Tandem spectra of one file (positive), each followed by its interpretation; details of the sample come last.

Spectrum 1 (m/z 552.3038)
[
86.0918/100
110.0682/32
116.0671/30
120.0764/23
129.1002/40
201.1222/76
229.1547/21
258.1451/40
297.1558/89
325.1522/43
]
Best ion formula, uncertain: C26H42N5O8+. Estimated probability 0.53. Retention time: 3.9 min.
Peak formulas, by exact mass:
- m/z 201.1222 C9H17N2O3+
- m/z 229.1547 C11H21N2O3+
- m/z 297.1558 C13H21N4O4+
- m/z 325.1522 C16H23NO6+•

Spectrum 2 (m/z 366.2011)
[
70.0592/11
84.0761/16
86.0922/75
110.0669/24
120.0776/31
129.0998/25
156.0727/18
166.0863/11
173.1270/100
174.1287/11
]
Best ion formula, uncertain: C18H28N3O5+. This scan alone may not settle the call. Retention time: 3.9 min.

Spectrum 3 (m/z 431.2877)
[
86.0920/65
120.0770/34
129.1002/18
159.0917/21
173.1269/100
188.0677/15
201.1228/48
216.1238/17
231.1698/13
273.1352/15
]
Best ion formula, uncertain: C20H39N4O6+. Retention time: 4.0 min.

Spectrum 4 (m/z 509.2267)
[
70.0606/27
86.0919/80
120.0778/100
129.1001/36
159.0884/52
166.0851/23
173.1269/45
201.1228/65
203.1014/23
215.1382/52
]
Best ion formula, uncertain: C23H33N4O9+. This spectrum alone may not be enough to confirm it. Estimated probability 0.65. Retention time: 4.0 min.
Peak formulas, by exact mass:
- m/z 166.0851 C9H12NO2+
- m/z 201.1228 C9H17N2O3+
- m/z 203.1014 C8H15N2O4+
- m/z 215.1382 C10H19N2O3+

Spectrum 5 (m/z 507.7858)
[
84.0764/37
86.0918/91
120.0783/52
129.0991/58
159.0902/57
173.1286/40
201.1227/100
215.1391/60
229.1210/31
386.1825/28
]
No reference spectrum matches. Formula: undetermined. Retention time: 4.0 min.

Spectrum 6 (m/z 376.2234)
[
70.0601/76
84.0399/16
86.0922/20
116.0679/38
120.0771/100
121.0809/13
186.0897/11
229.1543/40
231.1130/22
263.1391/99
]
Ion C20H30N3O4+, likely [M+H]+ of C20H29N3O4; structure open. This scan alone may not settle the call. Estimated probability 0.72. Retention time: 4.0 min.
Peak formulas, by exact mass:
- m/z 229.1543 C11H21N2O3+
- m/z 231.1130 C13H15N2O2+
- m/z 263.1391 C14H19N2O3+
Possible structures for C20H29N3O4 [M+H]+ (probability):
- Leu-Phe-Pro, CC(C)CC(N)C(=O)NC(Cc1ccccc1)C(=O)N1CCCC1C(=O)O (0.11)
- Phe-Pro-Ile, CCC(C)C(NC(=O)C1CCCN1C(=O)C(N)Cc1ccccc1)C(=O)O (0.09)
- Ile-Phe-Pro, CCC(C)C(N)C(=O)NC(Cc1ccccc1)C(=O)N1CCCC1C(=O)O (0.07)
- Phe-Ile-Pro, CCC(C)C(NC(=O)C(N)Cc1ccccc1)C(=O)N1CCCC1C(=O)O (0.05)
- Phe-Leu-Pro, CC(C)CC(NC(=O)C(N)Cc1ccccc1)C(=O)N1CCCC1C(=O)O (0.04)
- not listed (0.64)

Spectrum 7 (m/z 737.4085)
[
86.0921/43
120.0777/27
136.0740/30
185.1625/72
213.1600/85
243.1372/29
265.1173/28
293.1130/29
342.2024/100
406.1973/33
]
Ion C35H57N6O11+, likely [M+H]+ of C35H56N6O11; structure open. Estimated probability 0.78. Retention time: 4.0 min.
Peak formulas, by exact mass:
- m/z 213.1600 C11H21N2O2+
- m/z 243.1372 C16H19O2+
- m/z 265.1173 C13H17N2O4+

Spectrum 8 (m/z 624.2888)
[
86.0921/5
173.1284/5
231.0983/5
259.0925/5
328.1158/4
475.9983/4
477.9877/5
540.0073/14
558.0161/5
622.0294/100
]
Ion C28H42N5O11+, likely [M+H]+ of C28H41N5O11; structure open. Some main peaks are unassigned, so the spectrum may be mixed. Retention time: 4.1 min.

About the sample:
Species: Homo sapiens
Instrument: maXis
Extract: ethyl acetate and methanol
Clinical group: cystic fibrosis
Material: sputum
Method: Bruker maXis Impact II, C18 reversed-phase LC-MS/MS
Data set: Longitudinal CF Sputum Samples
Tags: Cystic Fibrosis
